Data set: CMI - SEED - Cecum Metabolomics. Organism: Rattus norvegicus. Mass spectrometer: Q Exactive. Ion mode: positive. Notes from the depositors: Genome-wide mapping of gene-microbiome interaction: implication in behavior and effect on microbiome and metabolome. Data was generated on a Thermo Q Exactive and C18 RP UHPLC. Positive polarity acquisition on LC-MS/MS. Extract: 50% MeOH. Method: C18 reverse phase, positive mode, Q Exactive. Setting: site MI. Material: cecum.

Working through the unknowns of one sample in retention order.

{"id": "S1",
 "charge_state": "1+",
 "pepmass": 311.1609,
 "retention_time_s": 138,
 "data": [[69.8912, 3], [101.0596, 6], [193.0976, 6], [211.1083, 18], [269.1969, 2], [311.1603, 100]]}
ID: Best ion formula, uncertain: C15H23N2O5+. A better scan would help confirm this. (p = 0.70).
Peak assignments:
101.0596 = C5H9O2+
193.0976 = C10H13N2O2+
211.1083 = C10H15N2O3+
311.1603 = precursor

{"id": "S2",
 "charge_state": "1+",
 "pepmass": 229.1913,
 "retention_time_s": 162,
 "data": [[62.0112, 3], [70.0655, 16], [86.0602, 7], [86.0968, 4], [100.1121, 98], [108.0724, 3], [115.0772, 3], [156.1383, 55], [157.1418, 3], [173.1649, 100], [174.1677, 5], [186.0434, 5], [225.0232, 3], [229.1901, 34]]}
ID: [M+H]+ of C12H24N2O2, probably N-[6-(propanoylamino)hexyl]propanamide, CCC(=O)NCCCCCCNC(=O)CC. Likely class: Carboxylic acids and derivatives. (p = 0.73).
Chance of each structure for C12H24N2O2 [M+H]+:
N-[6-(propanoylamino)hexyl]propanamide, CCC(=O)NCCCCCCNC(=O)CC 0.73
other 0.27
Peak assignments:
70.0655 = C4H8N+
86.0602 = C4H8NO+ (*CNC(=O)CC)
100.1121 = C6H14N+
156.1383 = C9H18NO+ (*CCCCCCNC(=O)CC)
173.1649 = C9H21N2O+ (*NCCCCCCNC(=O)CC)
229.1901 = precursor

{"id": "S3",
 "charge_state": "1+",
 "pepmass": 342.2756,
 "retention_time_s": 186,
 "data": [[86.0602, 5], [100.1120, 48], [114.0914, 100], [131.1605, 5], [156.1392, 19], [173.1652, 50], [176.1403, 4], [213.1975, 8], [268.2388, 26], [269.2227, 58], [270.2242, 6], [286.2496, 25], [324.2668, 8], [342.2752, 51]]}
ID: Best ion formula, uncertain: C18H36N3O3+. (p = 0.82).
Peak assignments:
86.0602 = C4H8NO+
100.1120 = C6H14N+
114.0914 = C6H12NO+
156.1392 = C9H18NO+
173.1652 = C9H21N2O+
176.1403 = C7H18N3O2+
268.2388 = C15H30N3O+ loss of C3H6O2
269.2227 = C15H29N2O2+ loss of C3H7NO
286.2496 = C15H32N3O2+ loss of C3H4O
342.2752 = precursor

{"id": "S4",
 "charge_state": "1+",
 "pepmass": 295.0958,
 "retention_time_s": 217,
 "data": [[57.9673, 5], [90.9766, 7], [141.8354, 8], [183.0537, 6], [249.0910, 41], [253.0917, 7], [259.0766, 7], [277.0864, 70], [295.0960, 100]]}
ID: C18H15O4+; most likely C18H14O4 as [M+H]+. No structure assigned. (p = 0.74).
Peak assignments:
249.0910 = C17H13O2+ loss of CH2O2
277.0864 = C18H13O3+ loss of H2O
295.0960 = precursor

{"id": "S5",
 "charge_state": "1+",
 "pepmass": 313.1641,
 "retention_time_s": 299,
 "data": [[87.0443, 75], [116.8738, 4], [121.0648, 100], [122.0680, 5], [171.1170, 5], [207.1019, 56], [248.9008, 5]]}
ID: C16H25O6+; most likely C16H24O6 as [M+H]+. No structure assigned. (p = 0.85).
Chance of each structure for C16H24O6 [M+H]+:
COc1ccc(CCC(=O)OCCOCCOCCO)cc1 (in silico) 0.16
other 0.84
Peak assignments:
87.0443 = C4H7O2+
121.0648 = C8H9O+
171.1170 = C13H15+
207.1019 = C12H15O3+

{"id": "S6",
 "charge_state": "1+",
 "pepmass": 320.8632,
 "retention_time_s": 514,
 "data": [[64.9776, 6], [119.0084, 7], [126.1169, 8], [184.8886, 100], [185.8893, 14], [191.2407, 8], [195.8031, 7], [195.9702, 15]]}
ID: Likely inorganic or metal-containing ion. A better scan would help confirm this. (p = 0.71)

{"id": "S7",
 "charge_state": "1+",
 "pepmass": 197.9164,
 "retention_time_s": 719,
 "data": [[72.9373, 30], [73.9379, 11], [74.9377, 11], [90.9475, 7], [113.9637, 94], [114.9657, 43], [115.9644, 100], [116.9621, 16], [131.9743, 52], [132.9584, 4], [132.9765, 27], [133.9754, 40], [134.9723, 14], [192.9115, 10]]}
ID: Likely inorganic or metal-containing ion. (p = 0.80)
